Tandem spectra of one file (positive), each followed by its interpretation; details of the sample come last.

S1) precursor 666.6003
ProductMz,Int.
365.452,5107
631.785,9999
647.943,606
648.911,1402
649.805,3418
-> Likely inorganic or metal-containing ion. Estimated probability 0.80. Observed at 64.6 min.

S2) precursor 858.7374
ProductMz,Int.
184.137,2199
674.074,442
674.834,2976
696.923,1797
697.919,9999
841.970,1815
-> Tentative composition C50H100NO9+. Much of the strong signal is not assigned to this ion. Observed at 64.7 min.

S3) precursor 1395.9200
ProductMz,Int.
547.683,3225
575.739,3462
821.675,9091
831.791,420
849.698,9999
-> Tentative composition C75H138NaO17P2+. A better scan would help confirm this. Much of the strong signal is not assigned to this ion. Observed at 64.9 min.

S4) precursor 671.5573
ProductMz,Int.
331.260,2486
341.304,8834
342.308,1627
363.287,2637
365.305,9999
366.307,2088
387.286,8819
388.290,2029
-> Tentative composition C41H76NaO5+. Observed at 64.5 min.
Assigned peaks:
  331.260 C20H36NaO2+
  341.304 C21H41O3+
  365.305 C23H41O3+
  387.286 C23H40NaO3+

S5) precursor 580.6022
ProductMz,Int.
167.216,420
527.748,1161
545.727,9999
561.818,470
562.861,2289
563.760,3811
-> Tentative composition C38H78NO2+. A better scan would help confirm this. Much of the strong signal is not assigned to this ion. Observed at 64.8 min.

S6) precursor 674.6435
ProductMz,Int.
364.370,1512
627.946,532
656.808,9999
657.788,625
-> Likely inorganic or metal-containing ion. Estimated probability 0.65. Observed at 64.6 min.

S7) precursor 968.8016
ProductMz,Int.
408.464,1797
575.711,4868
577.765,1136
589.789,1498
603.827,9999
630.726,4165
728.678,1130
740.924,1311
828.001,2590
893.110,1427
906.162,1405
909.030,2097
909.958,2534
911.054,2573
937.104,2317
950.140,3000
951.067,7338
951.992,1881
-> Tentative composition C57H111NO8P+. A better scan would help confirm this. Observed at 65.2 min.

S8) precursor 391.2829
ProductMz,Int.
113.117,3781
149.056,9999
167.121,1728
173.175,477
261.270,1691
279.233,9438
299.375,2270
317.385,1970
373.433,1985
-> Tentative composition C24H39O4+. A better scan would help confirm this. Much of the strong signal is not assigned to this ion. Observed at 64.9 min.

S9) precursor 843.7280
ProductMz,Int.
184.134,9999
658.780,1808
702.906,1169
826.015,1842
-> Tentative composition C49H100N2O6P+. A better scan would help confirm this. Estimated probability 0.75. Observed at 65.0 min.
Assigned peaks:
  184.134 C10H18NO2+

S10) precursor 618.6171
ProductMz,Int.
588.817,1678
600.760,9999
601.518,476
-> The ion is C41H80NO2+. A better scan would help confirm this. Much of the strong signal is not assigned to this ion. Observed at 65.1 min.

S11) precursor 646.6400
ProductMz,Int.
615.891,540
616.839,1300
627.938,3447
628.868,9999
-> Likely inorganic or metal-containing ion. Estimated probability 0.65. Observed at 65.2 min.

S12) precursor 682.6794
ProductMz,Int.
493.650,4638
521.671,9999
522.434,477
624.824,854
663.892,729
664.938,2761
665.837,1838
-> Likely inorganic or metal-containing ion. Estimated probability 0.65. Observed at 65.1 min.

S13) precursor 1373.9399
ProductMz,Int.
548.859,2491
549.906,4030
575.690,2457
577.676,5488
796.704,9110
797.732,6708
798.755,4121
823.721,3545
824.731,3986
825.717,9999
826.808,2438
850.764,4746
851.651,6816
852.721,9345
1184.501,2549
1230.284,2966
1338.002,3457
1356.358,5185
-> Tentative composition C75H139O17P2+. Another ion of the same compound would help confirm this. Much of the strong signal is not assigned to this ion. Observed at 64.8 min.

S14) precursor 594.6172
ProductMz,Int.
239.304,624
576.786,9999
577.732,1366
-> The ion is C39H80NO2+. A better scan would help confirm this. Much of the strong signal is not assigned to this ion. Observed at 65.2 min.

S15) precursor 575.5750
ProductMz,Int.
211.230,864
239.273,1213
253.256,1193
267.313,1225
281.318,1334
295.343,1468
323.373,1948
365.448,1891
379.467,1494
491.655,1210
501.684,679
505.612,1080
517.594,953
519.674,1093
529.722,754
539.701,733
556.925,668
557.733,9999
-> The ion is C39H75O2+. Another ion of the same compound would help confirm this. Much of the strong signal is not assigned to this ion. Observed at 64.7 min.

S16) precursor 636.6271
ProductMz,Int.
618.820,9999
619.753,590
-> Tentative composition C41H82NO3+. Observed at 65.2 min.

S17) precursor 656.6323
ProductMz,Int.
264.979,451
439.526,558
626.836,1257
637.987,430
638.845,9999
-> Tentative composition C44H82NO2+. A better scan would help confirm this. Much of the strong signal is not assigned to this ion. Observed at 64.6 min.

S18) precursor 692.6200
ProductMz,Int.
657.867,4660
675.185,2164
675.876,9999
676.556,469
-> Likely inorganic or metal-containing ion. Estimated probability 0.65. Observed at 64.9 min.

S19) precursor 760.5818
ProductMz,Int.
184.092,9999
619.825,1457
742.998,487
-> Tentative composition C42H83NO8P+. A better scan would help confirm this. Much of the strong signal is not assigned to this ion. Observed at 64.6 min.

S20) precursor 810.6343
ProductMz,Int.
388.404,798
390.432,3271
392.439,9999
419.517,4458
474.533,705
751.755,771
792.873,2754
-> The ion is C47H89NO7P+. A better scan would help confirm this. Much of the strong signal is not assigned to this ion. Observed at 64.4 min.

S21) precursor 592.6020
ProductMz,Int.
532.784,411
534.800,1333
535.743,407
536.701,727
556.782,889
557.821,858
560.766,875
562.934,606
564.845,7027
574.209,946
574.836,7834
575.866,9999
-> Likely inorganic or metal-containing ion. Estimated probability 0.65. Observed at 64.7 min.

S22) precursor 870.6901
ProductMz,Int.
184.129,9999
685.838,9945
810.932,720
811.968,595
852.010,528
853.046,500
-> Tentative composition C50H97NO8P+. A better scan would help confirm this. Much of the strong signal is not assigned to this ion. Observed at 64.5 min.

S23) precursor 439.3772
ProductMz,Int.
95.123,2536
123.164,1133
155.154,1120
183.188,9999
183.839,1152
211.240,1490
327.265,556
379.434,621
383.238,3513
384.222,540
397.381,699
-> Tentative composition C27H51O4+. A better scan would help confirm this. Much of the strong signal is not assigned to this ion. Observed at 64.8 min.

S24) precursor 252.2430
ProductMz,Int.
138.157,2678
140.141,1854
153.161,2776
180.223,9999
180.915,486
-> The ion is C15H30N3+. A better scan would help confirm this. Much of the strong signal is not assigned to this ion. Observed at 64.7 min.

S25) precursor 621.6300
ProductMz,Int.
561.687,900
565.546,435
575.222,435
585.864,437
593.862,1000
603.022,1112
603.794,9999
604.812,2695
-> Likely inorganic or metal-containing ion. Estimated probability 0.65. Observed at 65.1 min.

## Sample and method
Sample origin: Homo sapiens
Acquired on: LTQ Orbitrap Velos
Sample: method: lipidomics LC-MS/MS positive mode, HSS T3 column, LTQ Orbitrap Velos; treatment: icMERS-CoV infection; time: 0 h; material: primary human airway epithelial cells
Study: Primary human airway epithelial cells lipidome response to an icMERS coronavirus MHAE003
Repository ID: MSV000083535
